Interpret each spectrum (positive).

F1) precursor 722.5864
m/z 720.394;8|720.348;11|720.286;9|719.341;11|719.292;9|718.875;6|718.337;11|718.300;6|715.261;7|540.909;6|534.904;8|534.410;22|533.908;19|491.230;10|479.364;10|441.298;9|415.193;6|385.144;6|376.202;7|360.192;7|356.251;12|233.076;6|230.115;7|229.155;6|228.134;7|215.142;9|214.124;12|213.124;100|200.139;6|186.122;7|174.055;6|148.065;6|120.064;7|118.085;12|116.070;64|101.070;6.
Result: Low-mass fragments fit 120.064 C4H10NO3+, 118.085 C5H12NO2+, 116.070 C5H10NO2+, 101.070 C4H9N2O+. No confident formula. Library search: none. It comes off at 5.6 min.

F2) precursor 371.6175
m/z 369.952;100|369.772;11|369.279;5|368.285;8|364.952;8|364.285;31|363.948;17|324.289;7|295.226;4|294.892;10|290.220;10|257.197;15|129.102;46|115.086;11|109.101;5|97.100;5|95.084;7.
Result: Low-mass fragments fit 115.086 C5H11N2O+, 97.100 C7H13+. No confident formula. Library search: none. It comes off at 6.1 min.

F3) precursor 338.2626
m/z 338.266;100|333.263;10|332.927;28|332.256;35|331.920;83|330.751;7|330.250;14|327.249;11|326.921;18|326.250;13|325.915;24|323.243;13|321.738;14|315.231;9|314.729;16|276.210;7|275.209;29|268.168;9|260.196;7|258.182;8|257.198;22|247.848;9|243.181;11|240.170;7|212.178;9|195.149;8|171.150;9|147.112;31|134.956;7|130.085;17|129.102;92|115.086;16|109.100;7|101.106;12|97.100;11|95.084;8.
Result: Low-mass fragments fit 115.086 C5H11N2O+, 101.106 C5H13N2+, 97.100 C7H13+. No confident formula. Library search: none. It comes off at 6.5 min.

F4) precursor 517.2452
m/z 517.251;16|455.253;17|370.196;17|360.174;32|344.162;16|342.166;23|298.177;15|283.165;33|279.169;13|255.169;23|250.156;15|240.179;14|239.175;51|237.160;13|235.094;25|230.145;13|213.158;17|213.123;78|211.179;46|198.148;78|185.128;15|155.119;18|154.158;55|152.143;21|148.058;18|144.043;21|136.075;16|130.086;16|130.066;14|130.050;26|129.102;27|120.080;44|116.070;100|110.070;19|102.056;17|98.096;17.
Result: Low-mass fragments fit 155.119 C8H15N2O+, 154.158 C10H20N+, 116.070 C5H10NO2+, 102.056 C4H8NO2+, 98.096 C6H12N+. No confident formula. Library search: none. It comes off at 5.5 min.

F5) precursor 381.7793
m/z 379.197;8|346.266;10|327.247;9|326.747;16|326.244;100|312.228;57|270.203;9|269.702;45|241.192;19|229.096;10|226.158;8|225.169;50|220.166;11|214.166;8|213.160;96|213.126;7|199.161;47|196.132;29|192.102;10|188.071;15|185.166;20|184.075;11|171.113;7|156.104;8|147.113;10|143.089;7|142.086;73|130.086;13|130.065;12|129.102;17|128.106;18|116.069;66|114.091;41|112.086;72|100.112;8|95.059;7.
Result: Low-mass fragments fit 116.069 C5H10NO2+, 100.112 C6H14N+. No confident formula. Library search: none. It comes off at 5.5 min.

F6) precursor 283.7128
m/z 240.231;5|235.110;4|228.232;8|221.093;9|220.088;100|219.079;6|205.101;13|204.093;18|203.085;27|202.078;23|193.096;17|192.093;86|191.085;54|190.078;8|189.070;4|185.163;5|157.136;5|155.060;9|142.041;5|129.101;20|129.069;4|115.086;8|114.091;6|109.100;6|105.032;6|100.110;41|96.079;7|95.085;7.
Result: No confident formula. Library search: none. It comes off at 8.2 min.

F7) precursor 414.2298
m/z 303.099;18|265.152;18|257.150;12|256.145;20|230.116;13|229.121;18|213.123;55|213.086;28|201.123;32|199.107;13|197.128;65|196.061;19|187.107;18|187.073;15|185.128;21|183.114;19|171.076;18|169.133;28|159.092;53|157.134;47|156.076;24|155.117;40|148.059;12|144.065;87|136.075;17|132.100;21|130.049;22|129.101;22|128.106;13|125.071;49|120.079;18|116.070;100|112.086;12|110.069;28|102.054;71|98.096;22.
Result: Low-mass fragments fit 157.134 C8H17N2O+, 116.070 C5H10NO2+, 102.054 C4H8NO2+, 98.096 C6H12N+. No confident formula. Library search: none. It comes off at 3.7 min.

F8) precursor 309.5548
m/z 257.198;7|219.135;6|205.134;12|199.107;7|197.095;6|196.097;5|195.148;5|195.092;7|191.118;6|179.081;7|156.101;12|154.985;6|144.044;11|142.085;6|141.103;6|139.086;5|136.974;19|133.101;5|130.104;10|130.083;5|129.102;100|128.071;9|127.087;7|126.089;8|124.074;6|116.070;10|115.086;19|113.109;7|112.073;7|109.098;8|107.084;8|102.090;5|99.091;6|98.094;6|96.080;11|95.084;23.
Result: Low-mass fragments fit 99.091 C5H11N2+, 98.094 C6H12N+. No confident formula. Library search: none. It comes off at 6.4 min.

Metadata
Sample origin: Photorhabdus or Xenorhabdus
MS platform: impact
Preparation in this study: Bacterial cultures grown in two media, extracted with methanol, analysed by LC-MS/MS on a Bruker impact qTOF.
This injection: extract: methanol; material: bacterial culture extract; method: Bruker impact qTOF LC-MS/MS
Data set: PhotoXeno Thai screen
